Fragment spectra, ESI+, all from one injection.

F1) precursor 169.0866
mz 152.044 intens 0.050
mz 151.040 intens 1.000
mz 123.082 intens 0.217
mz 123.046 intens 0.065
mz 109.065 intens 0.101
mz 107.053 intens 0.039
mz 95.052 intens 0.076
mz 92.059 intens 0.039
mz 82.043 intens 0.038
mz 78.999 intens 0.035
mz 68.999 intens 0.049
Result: Likely formula C9H12O3 ([M+H]+, ion C9H13O3+). Some main peaks are unassigned, so the spectrum may be mixed. RT = 3.1 min

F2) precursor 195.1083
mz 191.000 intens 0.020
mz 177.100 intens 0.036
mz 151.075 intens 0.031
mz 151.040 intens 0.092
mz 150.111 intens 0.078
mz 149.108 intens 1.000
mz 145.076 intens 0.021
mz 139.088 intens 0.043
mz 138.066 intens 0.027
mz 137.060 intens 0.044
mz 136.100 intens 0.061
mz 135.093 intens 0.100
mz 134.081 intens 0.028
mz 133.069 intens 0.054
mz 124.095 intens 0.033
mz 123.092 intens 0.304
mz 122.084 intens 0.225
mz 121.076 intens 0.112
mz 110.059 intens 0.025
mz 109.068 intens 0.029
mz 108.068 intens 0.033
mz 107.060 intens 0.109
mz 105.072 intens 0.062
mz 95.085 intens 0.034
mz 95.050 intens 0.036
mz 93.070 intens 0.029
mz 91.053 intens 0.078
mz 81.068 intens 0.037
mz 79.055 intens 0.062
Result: No confident formula. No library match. RT = 2.6 min

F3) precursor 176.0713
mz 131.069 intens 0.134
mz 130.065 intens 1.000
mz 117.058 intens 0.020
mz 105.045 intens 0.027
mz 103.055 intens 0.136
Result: Likely Indole-3-acetic acid, O=C(O)Cc1c[nH]c2ccccc12 (C10H9NO2, [M+H]+). Class: Indoles and derivatives. RT = 3.1 min.
Peak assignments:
- 130.065 C9H8N+ indolylmethyl (quinolinium)
- 103.055 C8H7+ (loss of C2H3NO2)
Structure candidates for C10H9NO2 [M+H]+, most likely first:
- Indole-3-acetic acid, O=C(O)Cc1c[nH]c2ccccc12 (71%)
- not listed (29%)

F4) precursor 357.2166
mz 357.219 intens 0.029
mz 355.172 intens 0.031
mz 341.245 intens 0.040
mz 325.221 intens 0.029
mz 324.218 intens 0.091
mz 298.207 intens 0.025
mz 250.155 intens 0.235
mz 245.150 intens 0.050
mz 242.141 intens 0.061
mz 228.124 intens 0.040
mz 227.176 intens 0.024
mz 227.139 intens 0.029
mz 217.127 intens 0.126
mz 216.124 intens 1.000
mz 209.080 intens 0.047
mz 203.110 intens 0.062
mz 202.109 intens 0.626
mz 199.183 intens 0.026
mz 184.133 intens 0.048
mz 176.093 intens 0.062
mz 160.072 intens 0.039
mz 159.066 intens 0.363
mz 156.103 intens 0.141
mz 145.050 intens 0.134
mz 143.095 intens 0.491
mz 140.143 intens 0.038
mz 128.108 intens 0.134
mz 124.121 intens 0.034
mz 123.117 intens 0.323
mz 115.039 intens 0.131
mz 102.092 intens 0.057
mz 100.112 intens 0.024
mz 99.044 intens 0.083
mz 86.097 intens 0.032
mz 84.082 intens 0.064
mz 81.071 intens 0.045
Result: Reads as magnesium adduct ion (MgC17H34N2O2Cl+). RT = 2.9 min

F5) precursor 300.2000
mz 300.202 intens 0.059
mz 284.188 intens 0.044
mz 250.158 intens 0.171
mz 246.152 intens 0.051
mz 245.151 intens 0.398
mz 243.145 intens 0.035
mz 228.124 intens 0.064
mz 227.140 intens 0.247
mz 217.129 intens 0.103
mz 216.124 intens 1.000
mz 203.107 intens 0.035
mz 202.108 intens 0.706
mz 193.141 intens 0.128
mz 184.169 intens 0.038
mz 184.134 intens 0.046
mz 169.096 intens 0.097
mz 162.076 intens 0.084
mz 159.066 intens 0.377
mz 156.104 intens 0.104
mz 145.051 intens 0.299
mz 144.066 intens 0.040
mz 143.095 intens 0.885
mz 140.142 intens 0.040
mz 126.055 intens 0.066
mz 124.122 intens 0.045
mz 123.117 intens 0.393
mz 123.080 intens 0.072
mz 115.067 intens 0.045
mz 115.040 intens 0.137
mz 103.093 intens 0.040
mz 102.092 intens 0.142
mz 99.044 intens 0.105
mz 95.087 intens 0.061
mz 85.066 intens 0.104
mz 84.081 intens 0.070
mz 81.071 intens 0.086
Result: Small ions: 123.117 C9H15+, 102.092 C5H12NO+, 84.081 C5H10N+. No confident formula. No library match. RT = 2.6 min

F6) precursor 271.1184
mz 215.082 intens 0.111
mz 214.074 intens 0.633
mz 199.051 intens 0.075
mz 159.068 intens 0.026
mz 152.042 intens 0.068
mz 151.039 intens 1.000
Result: Likely formula C13H18O6 ([M+H]+, ion C13H19O6+). RT = 3.1 min.
Peak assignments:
- 151.039 C8H7O3+ (loss of C5H12O3)
Structure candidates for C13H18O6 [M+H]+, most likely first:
- CCOC(=O)CC1C(C(=O)OC)=COC(C)C1C=O (11%)
- not listed (89%)

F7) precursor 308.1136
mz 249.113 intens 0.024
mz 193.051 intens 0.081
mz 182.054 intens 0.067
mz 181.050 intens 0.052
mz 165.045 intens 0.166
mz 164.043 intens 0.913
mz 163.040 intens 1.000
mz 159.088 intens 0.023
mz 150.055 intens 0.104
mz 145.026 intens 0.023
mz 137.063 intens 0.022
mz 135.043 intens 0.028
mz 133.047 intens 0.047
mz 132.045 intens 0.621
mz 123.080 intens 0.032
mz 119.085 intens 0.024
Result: Ion formula probably C15H18NO6+. RT = 3.6 min.
Peak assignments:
- 193.051 C10H9O4+ (loss of C5H9NO2)
- 181.050 C9H9O4+ (loss of C6H9NO2)
- 163.040 C9H7O3+ (loss of C6H11NO3)
- 150.055 C8H8NO2+ (loss of C7H10O4)
- 132.045 C8H6NO+ (loss of C7H12O5)

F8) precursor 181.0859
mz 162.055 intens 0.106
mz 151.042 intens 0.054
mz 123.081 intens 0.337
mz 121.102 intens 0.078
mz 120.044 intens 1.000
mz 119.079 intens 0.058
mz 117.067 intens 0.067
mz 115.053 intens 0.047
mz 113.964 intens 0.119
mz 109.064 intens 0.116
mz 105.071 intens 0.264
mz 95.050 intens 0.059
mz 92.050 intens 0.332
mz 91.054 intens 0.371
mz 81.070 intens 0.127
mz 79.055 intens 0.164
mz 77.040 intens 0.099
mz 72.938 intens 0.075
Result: Ion formula probably C10H13O3+. Some main peaks are unassigned, so the spectrum may be mixed. RT = 2.9 min

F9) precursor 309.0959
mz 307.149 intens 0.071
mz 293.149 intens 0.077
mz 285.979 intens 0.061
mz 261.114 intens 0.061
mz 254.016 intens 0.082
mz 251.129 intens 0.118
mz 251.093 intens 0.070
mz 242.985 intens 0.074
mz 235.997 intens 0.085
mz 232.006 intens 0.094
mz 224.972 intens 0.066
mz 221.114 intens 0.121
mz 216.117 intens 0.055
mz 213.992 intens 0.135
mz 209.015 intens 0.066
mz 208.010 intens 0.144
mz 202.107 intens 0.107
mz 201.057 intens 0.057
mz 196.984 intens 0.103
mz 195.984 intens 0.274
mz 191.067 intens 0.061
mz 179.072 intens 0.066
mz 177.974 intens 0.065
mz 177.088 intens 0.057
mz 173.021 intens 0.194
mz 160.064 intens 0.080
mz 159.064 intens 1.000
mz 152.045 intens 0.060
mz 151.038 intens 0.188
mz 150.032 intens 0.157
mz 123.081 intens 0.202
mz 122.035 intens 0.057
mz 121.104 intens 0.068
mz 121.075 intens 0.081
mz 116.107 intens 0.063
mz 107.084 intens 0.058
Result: Ion formula probably C13H18NaO7+. RT = 2.7 min.
Peak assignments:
- 251.093 C13H15O5+ (loss of H3NaO2)
- 173.021 C8H6NaO3+ (loss of C5H12O4)
- 159.064 C5H12NaO4+ (loss of C8H6O3)
- 151.038 C6H8NaO3+ (loss of C7H10O4)
- 150.032 C8H6O3+•
- 123.081 C8H11O+ (loss of C5H7NaO6)
Structure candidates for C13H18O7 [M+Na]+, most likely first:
- 2,3,4-trihydroxypentyl 2,4-dihydroxy-6-methylbenzoate, Cc1cc(O)cc(O)c1C(=O)OCC(O)C(O)C(C)O (7%)
- 3,4,5-trihydroxypentan-2-yl 2,4-dihydroxy-6-methylbenzoate, Cc1cc(O)cc(O)c1C(=O)OC(C)C(O)C(O)CO (5%)
- not listed (88%)

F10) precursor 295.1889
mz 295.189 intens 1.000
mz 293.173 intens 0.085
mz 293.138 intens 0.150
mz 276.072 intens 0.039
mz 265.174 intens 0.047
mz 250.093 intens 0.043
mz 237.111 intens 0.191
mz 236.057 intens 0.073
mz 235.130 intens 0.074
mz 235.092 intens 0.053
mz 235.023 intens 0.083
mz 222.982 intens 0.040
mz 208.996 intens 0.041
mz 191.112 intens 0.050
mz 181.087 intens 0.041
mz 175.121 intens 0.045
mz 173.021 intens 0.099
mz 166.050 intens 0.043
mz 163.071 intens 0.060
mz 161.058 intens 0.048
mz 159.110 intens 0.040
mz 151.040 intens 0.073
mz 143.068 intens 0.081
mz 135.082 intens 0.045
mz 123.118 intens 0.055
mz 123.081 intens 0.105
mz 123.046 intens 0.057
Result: Ion formula probably C15H28NaO4+. RT = 3.2 min

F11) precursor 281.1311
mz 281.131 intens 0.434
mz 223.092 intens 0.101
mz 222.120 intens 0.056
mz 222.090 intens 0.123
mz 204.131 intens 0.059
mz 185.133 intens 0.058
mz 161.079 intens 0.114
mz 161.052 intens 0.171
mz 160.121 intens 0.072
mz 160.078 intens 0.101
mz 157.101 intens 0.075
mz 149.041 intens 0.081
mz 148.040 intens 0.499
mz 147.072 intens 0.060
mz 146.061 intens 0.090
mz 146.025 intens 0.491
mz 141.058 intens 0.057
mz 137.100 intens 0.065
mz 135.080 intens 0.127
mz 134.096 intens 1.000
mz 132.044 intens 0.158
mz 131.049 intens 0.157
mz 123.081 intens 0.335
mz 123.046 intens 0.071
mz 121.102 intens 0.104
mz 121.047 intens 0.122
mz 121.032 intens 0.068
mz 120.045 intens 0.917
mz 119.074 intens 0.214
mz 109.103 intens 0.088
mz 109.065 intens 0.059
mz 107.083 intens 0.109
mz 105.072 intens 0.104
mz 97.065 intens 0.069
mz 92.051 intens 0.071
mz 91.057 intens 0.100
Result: Likely cyclopeptine, CN1C(=O)c2ccccc2NC(=O)C1Cc1ccccc1 (C17H16N2O2, [M+H]+). Class: Benzodiazepines. RT = 3.7 min.
Peak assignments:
- 281.131 C17H17N2O2+ precursor
- 185.133 C14H17+ (loss of C3N2O2)
- 157.101 C12H13+ (loss of C5H4N2O2)
- 148.040 C8H6NO2+ (loss of C9H11N)
- 146.061 C9H8NO+ (loss of C8H9NO)
- 134.096 C9H12N+ (loss of C8H5NO2)
- 132.044 C8H6NO+ (loss of C9H11NO)
- 131.049 C9H7O+ (loss of C8H10N2O)
- 123.081 C8H11O+ (loss of C9H6N2O)
- 121.102 C9H13+ (loss of C8H4N2O2)
- 120.045 C7H6NO+ (loss of C10H11NO)
- 119.074 C8H9N+•
- 109.065 C7H9O+ (loss of C10H8N2O)
- 97.065 C6H9O+ (loss of C11H8N2O)
Structure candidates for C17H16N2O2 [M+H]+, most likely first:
- cyclopeptine, CN1C(=O)c2ccccc2NC(=O)C1Cc1ccccc1 (90%)
- not listed (10%)

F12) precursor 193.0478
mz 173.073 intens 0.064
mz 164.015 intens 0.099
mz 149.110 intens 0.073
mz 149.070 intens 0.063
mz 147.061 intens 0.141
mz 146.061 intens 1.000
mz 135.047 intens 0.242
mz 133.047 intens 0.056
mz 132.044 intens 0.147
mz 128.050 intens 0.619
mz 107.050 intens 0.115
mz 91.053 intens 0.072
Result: Ion formula C8H10NaO4+; adduct and structure open. Another ion of the same compound would help confirm this. Some main peaks are unassigned, so the spectrum may be mixed. RT = 2.5 min

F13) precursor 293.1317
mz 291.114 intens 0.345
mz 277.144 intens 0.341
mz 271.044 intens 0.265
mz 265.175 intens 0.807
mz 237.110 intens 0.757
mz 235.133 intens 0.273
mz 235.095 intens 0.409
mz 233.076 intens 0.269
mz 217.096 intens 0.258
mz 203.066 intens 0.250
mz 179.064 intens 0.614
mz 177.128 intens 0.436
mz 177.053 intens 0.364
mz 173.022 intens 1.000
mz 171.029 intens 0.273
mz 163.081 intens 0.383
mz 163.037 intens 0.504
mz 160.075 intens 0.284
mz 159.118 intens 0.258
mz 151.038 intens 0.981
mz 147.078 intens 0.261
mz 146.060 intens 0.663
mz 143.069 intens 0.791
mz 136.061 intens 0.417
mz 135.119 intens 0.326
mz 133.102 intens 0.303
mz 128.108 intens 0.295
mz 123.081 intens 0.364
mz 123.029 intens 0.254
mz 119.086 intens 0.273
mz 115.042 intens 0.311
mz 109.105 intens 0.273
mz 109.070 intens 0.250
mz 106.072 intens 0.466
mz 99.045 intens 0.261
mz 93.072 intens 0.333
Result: Small ions: 159.118 C12H15+, 133.102 C10H13+, 128.108 C7H14NO+, 119.086 C9H11+, 99.045 C5H7O2+. No confident formula. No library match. RT = 3.1 min

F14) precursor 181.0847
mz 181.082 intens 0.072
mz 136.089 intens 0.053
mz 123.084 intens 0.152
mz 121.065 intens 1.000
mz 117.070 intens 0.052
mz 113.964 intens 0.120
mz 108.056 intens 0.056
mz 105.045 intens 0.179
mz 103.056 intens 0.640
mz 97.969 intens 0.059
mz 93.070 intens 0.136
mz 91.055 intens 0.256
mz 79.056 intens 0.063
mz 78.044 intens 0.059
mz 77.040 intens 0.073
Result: Ion formula probably C8H14NaO3+. Possibly formed in the source. RT = 2.6 min.
Peak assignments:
- 121.065 C8H9O+ (loss of H5NaO2)
- 93.070 C7H9+ (loss of CH5NaO3)
- 91.055 C7H7+ (loss of CH7NaO3)

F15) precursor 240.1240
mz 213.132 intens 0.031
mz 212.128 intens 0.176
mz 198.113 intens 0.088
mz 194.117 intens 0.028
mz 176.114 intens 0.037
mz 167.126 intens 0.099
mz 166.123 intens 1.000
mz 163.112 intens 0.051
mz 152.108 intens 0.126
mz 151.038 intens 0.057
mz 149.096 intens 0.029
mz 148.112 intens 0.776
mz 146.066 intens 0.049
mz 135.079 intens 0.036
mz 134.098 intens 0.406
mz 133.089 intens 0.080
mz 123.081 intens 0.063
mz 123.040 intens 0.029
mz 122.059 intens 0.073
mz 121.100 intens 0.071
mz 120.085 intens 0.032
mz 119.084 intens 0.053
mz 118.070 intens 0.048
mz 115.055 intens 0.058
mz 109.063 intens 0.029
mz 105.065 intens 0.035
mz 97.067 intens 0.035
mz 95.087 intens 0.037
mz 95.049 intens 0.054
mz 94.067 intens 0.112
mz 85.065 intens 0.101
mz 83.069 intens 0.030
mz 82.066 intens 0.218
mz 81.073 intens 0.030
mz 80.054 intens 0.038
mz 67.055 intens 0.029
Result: Likely formula C12H17NO4 ([M+H]+, ion C12H18NO4+). RT = 3.2 min.
Peak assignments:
- 212.128 C11H18NO3+ (loss of CO)
- 198.113 C10H16NO3+ (loss of C2H2O)
- 166.123 C10H16NO+ (loss of C2H2O3)
- 163.112 C11H15O+ (loss of CH3NO3)
- 152.108 C9H14NO+ (loss of C3H4O3)
- 148.112 C10H14N+ (loss of C2H4O4)
- 123.081 C8H11O+ (loss of C4H7NO3)
- 115.055 C9H7+ (loss of C3H11NO4)
- 95.049 C6H7O+ (loss of C6H11NO3)
- 85.065 C5H9O+ (loss of C7H9NO3)
- 82.066 C5H8N+ (loss of C7H10O4)

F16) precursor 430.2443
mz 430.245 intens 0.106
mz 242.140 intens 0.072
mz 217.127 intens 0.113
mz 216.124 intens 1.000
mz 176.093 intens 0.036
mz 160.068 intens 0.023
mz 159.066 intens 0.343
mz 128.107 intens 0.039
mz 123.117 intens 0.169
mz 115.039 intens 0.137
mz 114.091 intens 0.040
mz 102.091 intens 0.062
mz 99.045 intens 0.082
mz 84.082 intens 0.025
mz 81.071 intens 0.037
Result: Likely COC(=O)CCC(=O)OCCN1C(C)(C)CC(OC(=O)CCC(=O)OC)CC1(C)C (C21H35NO8, [M+H]+). Class: Carboxylic acids and derivatives. RT = 3.0 min.
Peak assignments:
- 430.245 C21H36NO8+ precursor
- 242.140 C12H20NO4+ (loss of C9H16O4)
- 216.124 C10H18NO4+
- 159.066 C7H11O4+ (piece *CCOC(=O)CCC(=O)OC)
- 123.117 C9H15+
- 115.039 C5H7O3+ (piece *C(=O)CCC(=O)OC)
- 102.091 C5H12NO+
Structure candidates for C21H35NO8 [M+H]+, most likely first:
- COC(=O)CCC(=O)OCCN1C(C)(C)CC(OC(=O)CCC(=O)OC)CC1(C)C (78%)
- not listed (22%)

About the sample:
Organism: Pyrenochaeta gentianicola
MS platform: impact HD
Preparation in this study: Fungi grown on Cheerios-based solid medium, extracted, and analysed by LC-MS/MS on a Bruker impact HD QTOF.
Material: fungal culture extract
Medium: Cheerios-based medium
Project: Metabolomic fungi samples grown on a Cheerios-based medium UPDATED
Keywords: Metabolomic, fungi, Microbes, Cheerios
Repository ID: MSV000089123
